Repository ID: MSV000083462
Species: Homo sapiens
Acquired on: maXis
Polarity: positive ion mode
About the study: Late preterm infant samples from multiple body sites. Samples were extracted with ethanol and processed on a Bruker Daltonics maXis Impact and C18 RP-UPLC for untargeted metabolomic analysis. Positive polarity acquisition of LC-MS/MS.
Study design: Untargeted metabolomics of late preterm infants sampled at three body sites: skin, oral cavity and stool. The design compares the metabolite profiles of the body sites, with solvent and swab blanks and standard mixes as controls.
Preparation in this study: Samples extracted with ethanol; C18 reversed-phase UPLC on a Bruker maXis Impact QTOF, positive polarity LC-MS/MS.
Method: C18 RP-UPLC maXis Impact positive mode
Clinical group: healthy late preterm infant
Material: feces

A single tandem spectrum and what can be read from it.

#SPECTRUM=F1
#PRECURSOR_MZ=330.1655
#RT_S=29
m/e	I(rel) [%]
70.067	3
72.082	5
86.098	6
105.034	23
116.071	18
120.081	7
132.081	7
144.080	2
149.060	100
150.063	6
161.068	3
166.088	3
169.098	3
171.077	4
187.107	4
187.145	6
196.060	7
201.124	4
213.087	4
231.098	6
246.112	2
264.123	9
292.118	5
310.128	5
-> Ion formula probably C14H24N3O6+. Another ion of the same compound would help confirm this. Estimated probability 0.89.
Annotated peaks: 72.082 C4H10N+; 86.098 C5H12N+; 105.034 C7H5O+; 116.071 C5H10NO2+; 120.081 C8H10N+; 132.081 C9H10N+; 149.060 C9H9O2+; 171.077 C7H11N2O3+; 187.107 C8H15N2O3+; 187.145 C9H19N2O2+; 196.060 C9H10NO4+; 201.124 C9H17N2O3+; 231.098 C9H15N2O5+ loss of C5H9NO
